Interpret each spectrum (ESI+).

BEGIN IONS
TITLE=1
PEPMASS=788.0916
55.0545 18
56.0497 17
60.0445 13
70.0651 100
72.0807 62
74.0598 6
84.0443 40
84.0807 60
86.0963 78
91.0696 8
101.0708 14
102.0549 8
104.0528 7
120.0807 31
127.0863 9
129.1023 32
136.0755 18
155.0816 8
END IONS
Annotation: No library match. No confident formula. Small ions: 155.0816 C7H11N2O2+, 127.0863 C6H11N2O+, 102.0549 C4H8NO2+, 101.0708 C4H9N2O+, 86.0963 C5H12N+, 84.0807 C5H10N+, 84.0443 C4H6NO+, 74.0598 C3H8NO+, 72.0807 C4H10N+, 70.0651 C4H8N+, 60.0445 C2H6NO+, 56.0497 C3H6N+, 55.0545 C4H7+. Elutes at 5.5 min.

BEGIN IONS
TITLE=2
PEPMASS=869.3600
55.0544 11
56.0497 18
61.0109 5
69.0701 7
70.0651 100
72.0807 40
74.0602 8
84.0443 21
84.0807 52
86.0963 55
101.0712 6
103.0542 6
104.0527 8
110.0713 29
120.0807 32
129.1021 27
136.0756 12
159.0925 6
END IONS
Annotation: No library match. No confident formula. Small ions: 110.0713 C5H8N3+, 103.0542 C8H7+, 101.0712 C4H9N2O+, 86.0963 C5H12N+, 84.0807 C5H10N+, 84.0443 C4H6NO+, 74.0602 C3H8NO+, 72.0807 C4H10N+, 70.0651 C4H8N+, 69.0701 C5H9+, 56.0497 C3H6N+, 55.0544 C4H7+. Elutes at 5.5 min.

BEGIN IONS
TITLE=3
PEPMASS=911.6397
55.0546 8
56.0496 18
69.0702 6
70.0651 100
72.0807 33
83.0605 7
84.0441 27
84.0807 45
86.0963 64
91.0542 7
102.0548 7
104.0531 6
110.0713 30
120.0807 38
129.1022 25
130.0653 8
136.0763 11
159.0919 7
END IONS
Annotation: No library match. No confident formula. Small ions: 159.0919 C10H11N2+, 130.0653 C9H8N+, 110.0713 C5H8N3+, 102.0548 C4H8NO2+, 91.0542 C7H7+, 86.0963 C5H12N+, 84.0807 C5H10N+, 84.0441 C4H6NO+, 83.0605 C4H7N2+, 72.0807 C4H10N+, 70.0651 C4H8N+, 69.0702 C5H9+, 56.0496 C3H6N+, 55.0546 C4H7+. Elutes at 5.6 min.

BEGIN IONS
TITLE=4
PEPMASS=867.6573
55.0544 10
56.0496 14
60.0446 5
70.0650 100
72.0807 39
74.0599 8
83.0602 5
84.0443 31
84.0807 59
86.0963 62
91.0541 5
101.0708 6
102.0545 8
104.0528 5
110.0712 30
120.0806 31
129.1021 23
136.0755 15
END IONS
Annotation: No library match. No confident formula. Small ions: 110.0712 C5H8N3+, 102.0545 C4H8NO2+, 101.0708 C4H9N2O+, 91.0541 C7H7+, 86.0963 C5H12N+, 84.0807 C5H10N+, 84.0443 C4H6NO+, 74.0599 C3H8NO+, 72.0807 C4H10N+, 70.0650 C4H8N+, 60.0446 C2H6NO+, 56.0496 C3H6N+, 55.0544 C4H7+. Elutes at 5.4 min.

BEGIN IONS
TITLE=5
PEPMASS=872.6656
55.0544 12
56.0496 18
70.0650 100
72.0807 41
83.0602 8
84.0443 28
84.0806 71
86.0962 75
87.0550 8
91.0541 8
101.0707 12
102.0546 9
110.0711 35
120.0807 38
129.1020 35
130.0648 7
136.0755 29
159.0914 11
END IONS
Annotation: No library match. No confident formula. Small ions: 159.0914 C10H11N2+, 130.0648 C9H8N+, 110.0711 C5H8N3+, 102.0546 C4H8NO2+, 101.0707 C4H9N2O+, 91.0541 C7H7+, 87.0550 C3H7N2O+, 86.0962 C5H12N+, 84.0806 C5H10N+, 84.0443 C4H6NO+, 83.0602 C4H7N2+, 72.0807 C4H10N+, 70.0650 C4H8N+, 56.0496 C3H6N+, 55.0544 C4H7+. Elutes at 5.7 min.

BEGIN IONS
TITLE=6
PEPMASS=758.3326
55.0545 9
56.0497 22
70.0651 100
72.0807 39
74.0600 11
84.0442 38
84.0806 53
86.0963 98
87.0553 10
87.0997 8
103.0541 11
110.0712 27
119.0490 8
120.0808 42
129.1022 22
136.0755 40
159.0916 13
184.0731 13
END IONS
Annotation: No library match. No confident formula. Small ions: 159.0916 C10H11N2+, 110.0712 C5H8N3+, 103.0541 C8H7+, 87.0553 C3H7N2O+, 86.0963 C5H12N+, 84.0806 C5H10N+, 84.0442 C4H6NO+, 74.0600 C3H8NO+, 72.0807 C4H10N+, 70.0651 C4H8N+, 56.0497 C3H6N+, 55.0545 C4H7+. Elutes at 5.4 min.

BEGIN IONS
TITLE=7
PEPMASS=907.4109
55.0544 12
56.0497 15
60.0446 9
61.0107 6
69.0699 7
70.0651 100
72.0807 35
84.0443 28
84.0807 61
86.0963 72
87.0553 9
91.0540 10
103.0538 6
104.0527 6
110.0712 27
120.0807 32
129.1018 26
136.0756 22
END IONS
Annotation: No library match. No confident formula. Small ions: 110.0712 C5H8N3+, 103.0538 C8H7+, 91.0540 C7H7+, 87.0553 C3H7N2O+, 86.0963 C5H12N+, 84.0807 C5H10N+, 84.0443 C4H6NO+, 72.0807 C4H10N+, 70.0651 C4H8N+, 69.0699 C5H9+, 60.0446 C2H6NO+, 56.0497 C3H6N+, 55.0544 C4H7+. Elutes at 5.6 min.

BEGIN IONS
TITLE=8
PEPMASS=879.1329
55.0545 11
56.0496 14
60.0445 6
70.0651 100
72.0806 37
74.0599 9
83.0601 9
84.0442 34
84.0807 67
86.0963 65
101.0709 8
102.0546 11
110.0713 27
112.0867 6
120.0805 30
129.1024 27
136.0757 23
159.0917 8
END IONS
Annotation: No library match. No confident formula. Small ions: 159.0917 C10H11N2+, 112.0867 C5H10N3+, 110.0713 C5H8N3+, 102.0546 C4H8NO2+, 101.0709 C4H9N2O+, 86.0963 C5H12N+, 84.0807 C5H10N+, 84.0442 C4H6NO+, 83.0601 C4H7N2+, 74.0599 C3H8NO+, 72.0806 C4H10N+, 70.0651 C4H8N+, 60.0445 C2H6NO+, 56.0496 C3H6N+, 55.0545 C4H7+. Elutes at 5.4 min.

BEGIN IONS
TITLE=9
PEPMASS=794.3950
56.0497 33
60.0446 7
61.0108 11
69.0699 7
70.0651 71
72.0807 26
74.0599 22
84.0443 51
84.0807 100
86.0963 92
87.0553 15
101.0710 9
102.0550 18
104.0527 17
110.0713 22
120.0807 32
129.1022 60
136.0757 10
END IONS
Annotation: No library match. No confident formula. Small ions: 110.0713 C5H8N3+, 102.0550 C4H8NO2+, 101.0710 C4H9N2O+, 87.0553 C3H7N2O+, 86.0963 C5H12N+, 84.0807 C5H10N+, 84.0443 C4H6NO+, 74.0599 C3H8NO+, 72.0807 C4H10N+, 70.0651 C4H8N+, 69.0699 C5H9+, 60.0446 C2H6NO+, 56.0497 C3H6N+. Elutes at 5.4 min.

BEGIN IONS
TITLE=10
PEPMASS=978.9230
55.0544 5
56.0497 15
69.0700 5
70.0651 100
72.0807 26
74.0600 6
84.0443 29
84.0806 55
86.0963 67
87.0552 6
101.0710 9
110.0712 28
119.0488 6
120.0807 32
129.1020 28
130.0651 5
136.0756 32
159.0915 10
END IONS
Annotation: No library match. No confident formula. Small ions: 159.0915 C10H11N2+, 110.0712 C5H8N3+, 101.0710 C4H9N2O+, 87.0552 C3H7N2O+, 86.0963 C5H12N+, 84.0806 C5H10N+, 84.0443 C4H6NO+, 74.0600 C3H8NO+, 72.0807 C4H10N+, 70.0651 C4H8N+, 69.0700 C5H9+, 56.0497 C3H6N+, 55.0544 C4H7+. Elutes at 5.4 min.

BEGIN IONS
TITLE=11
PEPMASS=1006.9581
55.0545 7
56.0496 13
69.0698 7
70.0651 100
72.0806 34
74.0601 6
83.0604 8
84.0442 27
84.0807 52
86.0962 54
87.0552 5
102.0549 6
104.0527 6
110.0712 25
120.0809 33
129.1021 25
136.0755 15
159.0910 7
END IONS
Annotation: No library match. No confident formula. Small ions: 159.0910 C10H11N2+, 110.0712 C5H8N3+, 102.0549 C4H8NO2+, 86.0962 C5H12N+, 84.0807 C5H10N+, 84.0442 C4H6NO+, 83.0604 C4H7N2+, 74.0601 C3H8NO+, 72.0806 C4H10N+, 70.0651 C4H8N+, 69.0698 C5H9+, 56.0496 C3H6N+, 55.0545 C4H7+. Elutes at 5.4 min.

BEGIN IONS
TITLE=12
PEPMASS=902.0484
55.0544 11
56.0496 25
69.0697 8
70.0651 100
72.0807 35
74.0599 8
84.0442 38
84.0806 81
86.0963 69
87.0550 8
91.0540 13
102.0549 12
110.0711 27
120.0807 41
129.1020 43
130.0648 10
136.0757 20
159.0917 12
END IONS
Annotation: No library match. No confident formula. Small ions: 159.0917 C10H11N2+, 130.0648 C9H8N+, 110.0711 C5H8N3+, 102.0549 C4H8NO2+, 91.0540 C7H7+, 87.0550 C3H7N2O+, 86.0963 C5H12N+, 84.0806 C5H10N+, 84.0442 C4H6NO+, 74.0599 C3H8NO+, 72.0807 C4H10N+, 70.0651 C4H8N+, 69.0697 C5H9+, 56.0496 C3H6N+, 55.0544 C4H7+. Elutes at 5.7 min.

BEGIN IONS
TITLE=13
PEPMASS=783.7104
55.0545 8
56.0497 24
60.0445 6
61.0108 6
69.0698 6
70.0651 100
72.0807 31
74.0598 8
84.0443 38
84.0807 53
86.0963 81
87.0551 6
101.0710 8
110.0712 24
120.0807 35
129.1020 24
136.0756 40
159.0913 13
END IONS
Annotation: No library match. No confident formula. Small ions: 159.0913 C10H11N2+, 110.0712 C5H8N3+, 101.0710 C4H9N2O+, 87.0551 C3H7N2O+, 86.0963 C5H12N+, 84.0807 C5H10N+, 84.0443 C4H6NO+, 74.0598 C3H8NO+, 72.0807 C4H10N+, 70.0651 C4H8N+, 69.0698 C5H9+, 60.0445 C2H6NO+, 56.0497 C3H6N+, 55.0545 C4H7+. Elutes at 5.6 min.

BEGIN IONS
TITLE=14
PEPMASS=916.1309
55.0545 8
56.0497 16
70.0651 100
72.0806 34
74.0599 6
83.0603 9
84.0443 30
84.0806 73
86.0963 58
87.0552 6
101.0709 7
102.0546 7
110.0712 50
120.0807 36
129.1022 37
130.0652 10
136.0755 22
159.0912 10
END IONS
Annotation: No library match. No confident formula. Small ions: 159.0912 C10H11N2+, 130.0652 C9H8N+, 110.0712 C5H8N3+, 102.0546 C4H8NO2+, 101.0709 C4H9N2O+, 87.0552 C3H7N2O+, 86.0963 C5H12N+, 84.0806 C5H10N+, 84.0443 C4H6NO+, 83.0603 C4H7N2+, 74.0599 C3H8NO+, 72.0806 C4H10N+, 70.0651 C4H8N+, 56.0497 C3H6N+, 55.0545 C4H7+. Elutes at 5.5 min.

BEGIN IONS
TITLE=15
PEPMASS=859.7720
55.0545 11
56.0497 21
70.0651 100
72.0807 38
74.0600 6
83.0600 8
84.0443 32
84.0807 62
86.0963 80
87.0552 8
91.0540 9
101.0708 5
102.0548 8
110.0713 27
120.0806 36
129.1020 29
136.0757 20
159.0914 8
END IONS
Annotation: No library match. No confident formula. Small ions: 159.0914 C10H11N2+, 110.0713 C5H8N3+, 102.0548 C4H8NO2+, 101.0708 C4H9N2O+, 91.0540 C7H7+, 87.0552 C3H7N2O+, 86.0963 C5H12N+, 84.0807 C5H10N+, 84.0443 C4H6NO+, 83.0600 C4H7N2+, 74.0600 C3H8NO+, 72.0807 C4H10N+, 70.0651 C4H8N+, 56.0497 C3H6N+, 55.0545 C4H7+. Elutes at 5.4 min.

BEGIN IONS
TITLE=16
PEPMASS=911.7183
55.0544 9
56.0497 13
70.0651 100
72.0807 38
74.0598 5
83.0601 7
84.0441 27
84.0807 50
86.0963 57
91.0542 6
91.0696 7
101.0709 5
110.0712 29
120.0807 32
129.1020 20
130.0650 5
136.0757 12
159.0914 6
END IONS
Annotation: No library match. No confident formula. Small ions: 159.0914 C10H11N2+, 130.0650 C9H8N+, 110.0712 C5H8N3+, 101.0709 C4H9N2O+, 91.0542 C7H7+, 86.0963 C5H12N+, 84.0807 C5H10N+, 84.0441 C4H6NO+, 83.0601 C4H7N2+, 74.0598 C3H8NO+, 72.0807 C4H10N+, 70.0651 C4H8N+, 56.0497 C3H6N+, 55.0544 C4H7+. Elutes at 5.4 min.

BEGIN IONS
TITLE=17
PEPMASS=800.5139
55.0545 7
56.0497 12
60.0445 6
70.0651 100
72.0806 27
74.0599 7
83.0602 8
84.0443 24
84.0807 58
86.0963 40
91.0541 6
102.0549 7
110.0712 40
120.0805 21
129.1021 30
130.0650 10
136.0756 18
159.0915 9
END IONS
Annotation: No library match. No confident formula. Small ions: 159.0915 C10H11N2+, 130.0650 C9H8N+, 110.0712 C5H8N3+, 102.0549 C4H8NO2+, 91.0541 C7H7+, 86.0963 C5H12N+, 84.0807 C5H10N+, 84.0443 C4H6NO+, 83.0602 C4H7N2+, 74.0599 C3H8NO+, 72.0806 C4H10N+, 70.0651 C4H8N+, 60.0445 C2H6NO+, 56.0497 C3H6N+, 55.0545 C4H7+. Elutes at 5.4 min.

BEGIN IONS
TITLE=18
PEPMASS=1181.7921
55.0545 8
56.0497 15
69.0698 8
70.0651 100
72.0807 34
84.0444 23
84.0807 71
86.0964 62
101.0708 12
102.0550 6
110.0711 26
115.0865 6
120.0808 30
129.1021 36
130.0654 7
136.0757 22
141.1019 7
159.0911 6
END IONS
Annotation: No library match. No confident formula. Small ions: 159.0911 C10H11N2+, 141.1019 C7H13N2O+, 130.0654 C9H8N+, 115.0865 C5H11N2O+, 110.0711 C5H8N3+, 102.0550 C4H8NO2+, 101.0708 C4H9N2O+, 86.0964 C5H12N+, 84.0807 C5H10N+, 84.0444 C4H6NO+, 72.0807 C4H10N+, 70.0651 C4H8N+, 69.0698 C5H9+, 56.0497 C3H6N+, 55.0545 C4H7+. Elutes at 5.6 min.

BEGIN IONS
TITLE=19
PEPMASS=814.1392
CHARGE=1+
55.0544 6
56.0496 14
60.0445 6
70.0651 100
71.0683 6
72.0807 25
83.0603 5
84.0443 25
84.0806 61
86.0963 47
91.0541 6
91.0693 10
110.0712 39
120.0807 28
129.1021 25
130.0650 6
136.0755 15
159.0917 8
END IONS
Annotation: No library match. No confident formula. Small ions: 159.0917 C10H11N2+, 130.0650 C9H8N+, 110.0712 C5H8N3+, 91.0541 C7H7+, 86.0963 C5H12N+, 84.0806 C5H10N+, 84.0443 C4H6NO+, 72.0807 C4H10N+, 70.0651 C4H8N+, 60.0445 C2H6NO+, 56.0496 C3H6N+, 55.0544 C4H7+. Elutes at 5.7 min.

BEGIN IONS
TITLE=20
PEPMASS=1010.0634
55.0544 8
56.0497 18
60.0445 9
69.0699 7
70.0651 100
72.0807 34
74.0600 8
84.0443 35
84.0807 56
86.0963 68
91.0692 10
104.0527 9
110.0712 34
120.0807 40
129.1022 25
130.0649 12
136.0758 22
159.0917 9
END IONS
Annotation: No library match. No confident formula. Small ions: 159.0917 C10H11N2+, 130.0649 C9H8N+, 110.0712 C5H8N3+, 86.0963 C5H12N+, 84.0807 C5H10N+, 84.0443 C4H6NO+, 74.0600 C3H8NO+, 72.0807 C4H10N+, 70.0651 C4H8N+, 69.0699 C5H9+, 60.0445 C2H6NO+, 56.0497 C3H6N+, 55.0544 C4H7+. Elutes at 5.6 min.

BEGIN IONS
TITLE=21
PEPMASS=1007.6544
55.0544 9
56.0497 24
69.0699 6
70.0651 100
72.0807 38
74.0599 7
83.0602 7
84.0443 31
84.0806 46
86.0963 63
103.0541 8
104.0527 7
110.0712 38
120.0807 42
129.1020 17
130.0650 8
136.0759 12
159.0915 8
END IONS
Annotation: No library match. No confident formula. Small ions: 159.0915 C10H11N2+, 130.0650 C9H8N+, 110.0712 C5H8N3+, 103.0541 C8H7+, 86.0963 C5H12N+, 84.0806 C5H10N+, 84.0443 C4H6NO+, 83.0602 C4H7N2+, 74.0599 C3H8NO+, 72.0807 C4H10N+, 70.0651 C4H8N+, 69.0699 C5H9+, 56.0497 C3H6N+, 55.0544 C4H7+. Elutes at 5.6 min.

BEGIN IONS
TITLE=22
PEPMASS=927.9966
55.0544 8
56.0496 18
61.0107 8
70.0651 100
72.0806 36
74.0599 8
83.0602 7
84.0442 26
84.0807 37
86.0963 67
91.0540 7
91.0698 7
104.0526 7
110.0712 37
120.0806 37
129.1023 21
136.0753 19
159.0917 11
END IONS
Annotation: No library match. No confident formula. Small ions: 159.0917 C10H11N2+, 110.0712 C5H8N3+, 91.0540 C7H7+, 86.0963 C5H12N+, 84.0807 C5H10N+, 84.0442 C4H6NO+, 83.0602 C4H7N2+, 74.0599 C3H8NO+, 72.0806 C4H10N+, 70.0651 C4H8N+, 56.0496 C3H6N+, 55.0544 C4H7+. Elutes at 5.6 min.

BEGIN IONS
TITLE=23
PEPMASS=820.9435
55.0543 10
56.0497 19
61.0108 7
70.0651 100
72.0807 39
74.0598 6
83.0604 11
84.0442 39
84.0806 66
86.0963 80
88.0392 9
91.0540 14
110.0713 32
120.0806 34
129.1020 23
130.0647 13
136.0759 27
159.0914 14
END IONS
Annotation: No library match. No confident formula. Small ions: 159.0914 C10H11N2+, 130.0647 C9H8N+, 110.0713 C5H8N3+, 91.0540 C7H7+, 88.0392 C3H6NO2+, 86.0963 C5H12N+, 84.0806 C5H10N+, 84.0442 C4H6NO+, 83.0604 C4H7N2+, 74.0598 C3H8NO+, 72.0807 C4H10N+, 70.0651 C4H8N+, 56.0497 C3H6N+, 55.0543 C4H7+. Elutes at 5.4 min.

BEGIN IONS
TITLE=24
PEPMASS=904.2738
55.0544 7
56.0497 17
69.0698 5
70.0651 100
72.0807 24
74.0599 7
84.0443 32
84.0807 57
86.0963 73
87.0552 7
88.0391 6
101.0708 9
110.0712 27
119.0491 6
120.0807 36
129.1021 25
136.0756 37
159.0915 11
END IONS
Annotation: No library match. No confident formula. Small ions: 159.0915 C10H11N2+, 110.0712 C5H8N3+, 101.0708 C4H9N2O+, 88.0391 C3H6NO2+, 87.0552 C3H7N2O+, 86.0963 C5H12N+, 84.0807 C5H10N+, 84.0443 C4H6NO+, 74.0599 C3H8NO+, 72.0807 C4H10N+, 70.0651 C4H8N+, 69.0698 C5H9+, 56.0497 C3H6N+, 55.0544 C4H7+. Elutes at 5.4 min.

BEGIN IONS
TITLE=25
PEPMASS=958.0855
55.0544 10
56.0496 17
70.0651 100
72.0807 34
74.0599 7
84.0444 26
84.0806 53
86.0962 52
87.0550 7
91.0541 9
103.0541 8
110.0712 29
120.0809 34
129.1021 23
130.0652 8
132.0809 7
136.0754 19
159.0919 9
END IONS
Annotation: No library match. No confident formula. Small ions: 159.0919 C10H11N2+, 132.0809 C9H10N+, 130.0652 C9H8N+, 110.0712 C5H8N3+, 103.0541 C8H7+, 91.0541 C7H7+, 87.0550 C3H7N2O+, 86.0962 C5H12N+, 84.0806 C5H10N+, 84.0444 C4H6NO+, 74.0599 C3H8NO+, 72.0807 C4H10N+, 70.0651 C4H8N+, 56.0496 C3H6N+, 55.0544 C4H7+. Elutes at 5.5 min.

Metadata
Sample origin: Mus musculus
Acquired on: Q Exactive
Extract: 70% methanol
Material: liver
Dataset: BAAT knockout mouse metabolome
